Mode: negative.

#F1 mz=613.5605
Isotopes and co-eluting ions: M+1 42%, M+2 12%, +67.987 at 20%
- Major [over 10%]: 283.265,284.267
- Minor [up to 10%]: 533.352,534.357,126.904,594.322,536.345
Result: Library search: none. Candidate ion formulas, none certain: C38H77O3S- (47% of fragment height). It comes off at 9.9 min.

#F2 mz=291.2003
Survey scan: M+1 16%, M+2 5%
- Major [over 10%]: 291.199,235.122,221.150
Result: Tentative composition C15H31O3S-. This ion alone may not settle the call. It comes off at 6.8 min.

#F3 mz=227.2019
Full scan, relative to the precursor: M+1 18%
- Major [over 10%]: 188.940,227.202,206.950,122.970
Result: Ion formula C14H27O2-; adduct and structure open. Some main peaks are unassigned, so the spectrum may be mixed. It comes off at 7.3 min.

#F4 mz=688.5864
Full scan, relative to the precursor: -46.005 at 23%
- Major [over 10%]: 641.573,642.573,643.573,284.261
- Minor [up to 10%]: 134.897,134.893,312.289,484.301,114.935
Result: Likely inorganic or metal-containing ion. Estimated probability 0.80. It comes off at 10.5 min.

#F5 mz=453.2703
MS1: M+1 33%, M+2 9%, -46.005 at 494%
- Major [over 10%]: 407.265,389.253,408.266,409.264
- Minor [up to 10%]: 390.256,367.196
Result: Tentative composition C25H41O5S-. This ion alone may not settle the call. It comes off at 9.4 min.

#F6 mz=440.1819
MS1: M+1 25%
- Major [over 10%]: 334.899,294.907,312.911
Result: Tentative composition C22H23N7NaO2-. This ion alone may not settle the call. Some main peaks are unassigned, so the spectrum may be mixed. It comes off at 5.5 min.

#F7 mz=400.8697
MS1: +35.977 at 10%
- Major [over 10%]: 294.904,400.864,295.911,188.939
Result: Likely inorganic or metal-containing ion. Estimated probability 0.80. It comes off at 0.5 min.

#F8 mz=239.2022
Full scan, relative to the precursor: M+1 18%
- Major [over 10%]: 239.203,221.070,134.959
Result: Ion formula C15H27O2-; adduct and structure open. A better scan would help confirm this. Some main peaks are unassigned, so the spectrum may be mixed. It comes off at 7.8 min.

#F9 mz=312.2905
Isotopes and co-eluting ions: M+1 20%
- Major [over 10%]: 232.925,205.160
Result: Tentative composition C19H38NO2-. A better scan would help confirm this. Some main peaks are unassigned, so the spectrum may be mixed. It comes off at 10.3 min.

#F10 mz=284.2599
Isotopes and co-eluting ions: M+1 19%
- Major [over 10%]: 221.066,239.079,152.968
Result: Tentative composition C17H34NO2-. Some main peaks are unassigned, so the spectrum may be mixed. It comes off at 11.3 min.

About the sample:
Mass spectrometer: Bruker timsTOF
Run type: blank
Title: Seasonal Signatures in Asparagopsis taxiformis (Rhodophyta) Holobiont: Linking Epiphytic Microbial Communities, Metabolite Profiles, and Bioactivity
